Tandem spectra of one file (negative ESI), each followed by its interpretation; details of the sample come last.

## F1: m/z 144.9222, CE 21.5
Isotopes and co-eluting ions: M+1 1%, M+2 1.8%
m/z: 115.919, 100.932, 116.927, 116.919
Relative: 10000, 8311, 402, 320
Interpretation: Reads as inorganic or metal-containing ion. Retention time: 4.5 min.

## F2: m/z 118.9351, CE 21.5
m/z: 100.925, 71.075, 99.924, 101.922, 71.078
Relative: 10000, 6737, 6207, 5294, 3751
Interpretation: Reads as inorganic or metal-containing ion. The spectrum may be mixed. Retention time: 4.5 min.

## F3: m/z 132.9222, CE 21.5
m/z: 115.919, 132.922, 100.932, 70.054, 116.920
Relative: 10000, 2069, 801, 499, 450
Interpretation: Reads as inorganic or metal-containing ion. This scan alone may not settle the call. Retention time: 4.5 min.

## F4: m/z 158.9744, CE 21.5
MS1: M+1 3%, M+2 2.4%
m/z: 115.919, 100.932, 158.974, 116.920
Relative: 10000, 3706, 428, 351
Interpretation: Reads as inorganic or metal-containing ion. Retention time: 4.5 min.

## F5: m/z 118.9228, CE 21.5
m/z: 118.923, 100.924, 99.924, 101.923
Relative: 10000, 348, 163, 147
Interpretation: Reads as inorganic or metal-containing ion. Retention time: 4.5 min.

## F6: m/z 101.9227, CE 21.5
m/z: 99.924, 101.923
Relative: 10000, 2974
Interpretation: Reads as inorganic or metal-containing ion. This scan alone may not settle the call. The spectrum may be mixed. Retention time: 4.5 min.

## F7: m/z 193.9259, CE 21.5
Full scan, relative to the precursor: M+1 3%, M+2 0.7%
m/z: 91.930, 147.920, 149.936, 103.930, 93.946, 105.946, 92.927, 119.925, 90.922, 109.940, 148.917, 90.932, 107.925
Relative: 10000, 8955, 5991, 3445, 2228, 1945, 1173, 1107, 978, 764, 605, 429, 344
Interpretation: Reads as inorganic or metal-containing ion. Retention time: 4.5 min.

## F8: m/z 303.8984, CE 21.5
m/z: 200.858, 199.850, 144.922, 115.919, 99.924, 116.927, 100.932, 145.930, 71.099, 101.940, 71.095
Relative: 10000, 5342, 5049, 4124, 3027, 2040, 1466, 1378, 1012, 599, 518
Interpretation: Reads as inorganic or metal-containing ion. Retention time: 4.5 min.

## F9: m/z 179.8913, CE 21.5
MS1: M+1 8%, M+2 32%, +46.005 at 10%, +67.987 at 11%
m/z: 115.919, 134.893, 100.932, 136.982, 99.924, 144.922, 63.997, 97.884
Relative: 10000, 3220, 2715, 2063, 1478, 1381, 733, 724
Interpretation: Reads as inorganic or metal-containing ion. Retention time: 4.5 min.

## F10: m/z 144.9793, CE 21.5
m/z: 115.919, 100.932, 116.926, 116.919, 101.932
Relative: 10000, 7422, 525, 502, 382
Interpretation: Reads as inorganic or metal-containing ion. The spectrum may be mixed. Retention time: 4.5 min.

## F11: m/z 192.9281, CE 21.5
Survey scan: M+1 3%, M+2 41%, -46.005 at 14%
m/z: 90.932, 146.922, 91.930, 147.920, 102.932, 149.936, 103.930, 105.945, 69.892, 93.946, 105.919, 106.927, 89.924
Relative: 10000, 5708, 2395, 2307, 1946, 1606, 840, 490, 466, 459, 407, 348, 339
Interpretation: Reads as inorganic or metal-containing ion. Retention time: 4.5 min.

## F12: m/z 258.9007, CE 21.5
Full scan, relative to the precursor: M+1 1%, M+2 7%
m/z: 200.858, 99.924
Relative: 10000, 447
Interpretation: Reads as inorganic or metal-containing ion. This scan alone may not settle the call. Retention time: 4.5 min.

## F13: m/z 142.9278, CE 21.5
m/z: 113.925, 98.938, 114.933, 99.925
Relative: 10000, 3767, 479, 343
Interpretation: Reads as inorganic or metal-containing ion. Retention time: 4.5 min.

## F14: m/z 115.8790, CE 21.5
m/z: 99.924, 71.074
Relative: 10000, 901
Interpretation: Reads as inorganic or metal-containing ion. This scan alone may not settle the call. The spectrum may be mixed. Retention time: 4.5 min.

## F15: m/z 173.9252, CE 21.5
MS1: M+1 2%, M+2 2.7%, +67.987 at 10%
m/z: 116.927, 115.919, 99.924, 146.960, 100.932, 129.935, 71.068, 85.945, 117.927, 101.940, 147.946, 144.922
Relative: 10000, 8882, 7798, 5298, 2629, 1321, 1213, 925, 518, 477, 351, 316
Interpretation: Reads as inorganic or metal-containing ion. Retention time: 4.5 min.

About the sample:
Source: Solanum lycopersicum
Mass spectrometer: Thermo Q Exactive Plus Orbitrap
Sample metadata: treatment: control (no waterlogging); material: roots; extract: isopropanol/chloroform/methanol lipid extraction; method: C30 reversed phase, negative mode; strain: Moneymaker
Title: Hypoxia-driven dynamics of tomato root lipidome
